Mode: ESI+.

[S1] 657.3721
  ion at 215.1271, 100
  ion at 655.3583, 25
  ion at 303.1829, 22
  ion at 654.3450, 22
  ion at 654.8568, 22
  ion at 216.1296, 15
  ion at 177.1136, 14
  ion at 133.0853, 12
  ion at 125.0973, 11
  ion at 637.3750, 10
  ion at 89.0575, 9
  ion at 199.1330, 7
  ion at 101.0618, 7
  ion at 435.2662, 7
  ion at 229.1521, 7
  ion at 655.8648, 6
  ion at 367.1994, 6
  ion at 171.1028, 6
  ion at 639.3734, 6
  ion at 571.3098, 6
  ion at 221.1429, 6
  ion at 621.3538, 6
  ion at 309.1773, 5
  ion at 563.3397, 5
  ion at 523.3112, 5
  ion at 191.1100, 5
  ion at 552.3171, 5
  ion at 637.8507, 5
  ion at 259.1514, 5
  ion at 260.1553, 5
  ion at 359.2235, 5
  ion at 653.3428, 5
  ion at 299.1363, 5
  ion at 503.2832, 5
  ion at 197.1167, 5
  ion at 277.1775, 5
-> Ion formula probably C30H57O15+. A better scan would help confirm this. Eluted at 4.6 min.

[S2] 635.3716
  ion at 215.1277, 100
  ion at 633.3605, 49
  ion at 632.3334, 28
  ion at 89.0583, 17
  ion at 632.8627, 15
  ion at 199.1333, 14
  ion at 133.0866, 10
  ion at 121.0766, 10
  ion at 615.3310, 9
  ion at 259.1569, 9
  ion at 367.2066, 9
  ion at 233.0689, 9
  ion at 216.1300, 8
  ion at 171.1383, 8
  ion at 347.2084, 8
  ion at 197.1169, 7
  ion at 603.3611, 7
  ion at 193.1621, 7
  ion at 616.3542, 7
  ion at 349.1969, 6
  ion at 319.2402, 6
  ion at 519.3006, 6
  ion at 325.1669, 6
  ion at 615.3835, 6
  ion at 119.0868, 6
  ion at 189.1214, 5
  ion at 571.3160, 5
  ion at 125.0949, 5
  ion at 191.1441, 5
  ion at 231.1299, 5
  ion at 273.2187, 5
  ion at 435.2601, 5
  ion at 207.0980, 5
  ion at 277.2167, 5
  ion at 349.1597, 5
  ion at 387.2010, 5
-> Small ions: 171.1383 C10H19O2+, 121.0766 C7H9N2+. Eluted at 4.6 min.

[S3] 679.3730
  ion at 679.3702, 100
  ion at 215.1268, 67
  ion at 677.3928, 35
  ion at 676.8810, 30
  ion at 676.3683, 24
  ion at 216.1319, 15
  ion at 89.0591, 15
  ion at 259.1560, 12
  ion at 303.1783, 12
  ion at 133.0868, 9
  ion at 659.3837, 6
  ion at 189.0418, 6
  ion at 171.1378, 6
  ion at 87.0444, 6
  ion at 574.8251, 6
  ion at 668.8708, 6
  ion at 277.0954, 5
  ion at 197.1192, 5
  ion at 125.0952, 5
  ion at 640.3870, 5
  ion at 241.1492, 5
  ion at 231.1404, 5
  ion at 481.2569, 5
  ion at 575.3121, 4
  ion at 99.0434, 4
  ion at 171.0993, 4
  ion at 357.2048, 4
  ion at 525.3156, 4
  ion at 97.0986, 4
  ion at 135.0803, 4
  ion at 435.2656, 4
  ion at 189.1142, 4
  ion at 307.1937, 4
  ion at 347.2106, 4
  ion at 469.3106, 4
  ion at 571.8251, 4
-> Small ions: 171.1378 C10H19O2+, 135.0803 C9H11O+, 89.0591 C4H9O2+, 87.0444 C4H7O2+. Commonly read as 89.0591 (polyethylene glycol unit), though other structures fit. Eluted at 4.6 min.

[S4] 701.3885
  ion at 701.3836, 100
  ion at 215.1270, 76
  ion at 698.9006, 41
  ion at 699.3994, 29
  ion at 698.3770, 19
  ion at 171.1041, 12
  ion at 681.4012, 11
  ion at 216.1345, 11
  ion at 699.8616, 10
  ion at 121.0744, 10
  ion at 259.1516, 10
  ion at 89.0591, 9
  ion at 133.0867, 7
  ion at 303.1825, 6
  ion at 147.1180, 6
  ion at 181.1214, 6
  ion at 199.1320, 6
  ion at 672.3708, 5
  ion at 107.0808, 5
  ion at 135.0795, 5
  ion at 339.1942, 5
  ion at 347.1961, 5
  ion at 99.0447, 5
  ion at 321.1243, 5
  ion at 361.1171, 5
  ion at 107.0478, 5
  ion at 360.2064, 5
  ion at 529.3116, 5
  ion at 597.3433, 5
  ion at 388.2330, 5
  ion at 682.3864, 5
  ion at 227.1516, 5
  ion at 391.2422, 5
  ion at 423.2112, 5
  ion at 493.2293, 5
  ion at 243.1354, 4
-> Small ions: 107.0808 C3H11N2O2+, 99.0447 C5H7O2+, 89.0591 C4H9O2+. Eluted at 4.6 min.

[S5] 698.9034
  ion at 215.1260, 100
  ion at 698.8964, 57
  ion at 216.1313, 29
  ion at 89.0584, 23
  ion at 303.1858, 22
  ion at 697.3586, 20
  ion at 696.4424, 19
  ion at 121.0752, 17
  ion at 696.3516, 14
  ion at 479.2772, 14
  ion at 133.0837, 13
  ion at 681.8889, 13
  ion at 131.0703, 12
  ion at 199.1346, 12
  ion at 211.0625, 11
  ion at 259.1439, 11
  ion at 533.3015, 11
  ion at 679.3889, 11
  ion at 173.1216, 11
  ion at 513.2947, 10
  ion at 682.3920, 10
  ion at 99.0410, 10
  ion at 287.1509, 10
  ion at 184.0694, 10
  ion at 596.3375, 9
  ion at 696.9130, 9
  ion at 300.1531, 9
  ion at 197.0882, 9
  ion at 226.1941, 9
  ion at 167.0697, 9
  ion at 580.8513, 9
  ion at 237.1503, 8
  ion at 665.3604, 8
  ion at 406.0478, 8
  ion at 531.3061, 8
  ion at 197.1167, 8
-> Small ions: 131.0703 C6H11O3+, 121.0752 C7H9N2+. Eluted at 4.6 min.

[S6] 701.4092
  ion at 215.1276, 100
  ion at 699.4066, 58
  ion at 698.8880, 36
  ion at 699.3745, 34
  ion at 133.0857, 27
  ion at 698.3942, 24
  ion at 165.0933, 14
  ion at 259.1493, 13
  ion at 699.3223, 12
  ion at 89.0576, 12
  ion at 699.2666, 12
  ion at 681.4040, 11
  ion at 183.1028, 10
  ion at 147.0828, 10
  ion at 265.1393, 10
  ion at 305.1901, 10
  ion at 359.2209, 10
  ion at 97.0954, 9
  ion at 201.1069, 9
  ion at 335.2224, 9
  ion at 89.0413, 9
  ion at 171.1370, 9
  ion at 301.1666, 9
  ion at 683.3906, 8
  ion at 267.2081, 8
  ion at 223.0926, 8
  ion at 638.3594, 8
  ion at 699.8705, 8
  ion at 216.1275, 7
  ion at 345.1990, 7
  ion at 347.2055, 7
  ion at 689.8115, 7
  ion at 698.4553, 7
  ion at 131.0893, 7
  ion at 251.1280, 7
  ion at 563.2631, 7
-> Neutral losses: HF to 681.4040. Small ions: 133.0857 C6H13O3+. Commonly read as 133.0857 (polyethylene glycol unit), though other structures fit. Eluted at 4.6 min.

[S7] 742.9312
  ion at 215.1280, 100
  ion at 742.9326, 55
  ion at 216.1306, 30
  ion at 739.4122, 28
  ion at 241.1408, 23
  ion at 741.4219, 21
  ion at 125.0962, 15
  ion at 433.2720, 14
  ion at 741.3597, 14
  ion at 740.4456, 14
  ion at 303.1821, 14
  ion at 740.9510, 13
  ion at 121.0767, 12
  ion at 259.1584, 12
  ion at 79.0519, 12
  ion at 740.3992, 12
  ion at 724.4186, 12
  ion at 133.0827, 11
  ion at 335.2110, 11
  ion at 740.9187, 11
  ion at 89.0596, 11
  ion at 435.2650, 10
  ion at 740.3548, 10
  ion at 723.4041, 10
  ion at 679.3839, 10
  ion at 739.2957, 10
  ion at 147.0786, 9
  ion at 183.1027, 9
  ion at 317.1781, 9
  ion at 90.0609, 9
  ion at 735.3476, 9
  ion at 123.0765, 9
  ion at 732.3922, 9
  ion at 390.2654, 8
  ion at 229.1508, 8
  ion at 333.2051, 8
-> Small ions: 125.0962 C8H13O+, 89.0596 C4H9O2+. Eluted at 4.6 min.

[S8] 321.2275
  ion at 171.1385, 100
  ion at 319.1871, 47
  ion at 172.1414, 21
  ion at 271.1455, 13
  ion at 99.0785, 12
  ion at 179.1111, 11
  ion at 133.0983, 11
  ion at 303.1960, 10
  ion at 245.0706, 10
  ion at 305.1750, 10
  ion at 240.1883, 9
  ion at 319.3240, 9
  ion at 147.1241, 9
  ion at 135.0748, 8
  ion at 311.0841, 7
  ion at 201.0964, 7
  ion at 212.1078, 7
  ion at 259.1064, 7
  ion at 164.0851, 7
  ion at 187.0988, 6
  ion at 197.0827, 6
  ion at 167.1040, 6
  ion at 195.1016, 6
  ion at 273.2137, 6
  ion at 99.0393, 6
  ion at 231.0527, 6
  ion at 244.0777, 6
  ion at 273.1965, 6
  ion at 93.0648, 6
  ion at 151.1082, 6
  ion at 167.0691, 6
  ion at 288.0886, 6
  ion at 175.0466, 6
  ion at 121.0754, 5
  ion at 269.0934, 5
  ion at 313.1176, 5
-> Ion formula probably C16H33O6+. A better scan would help confirm this. Eluted at 4.7 min.
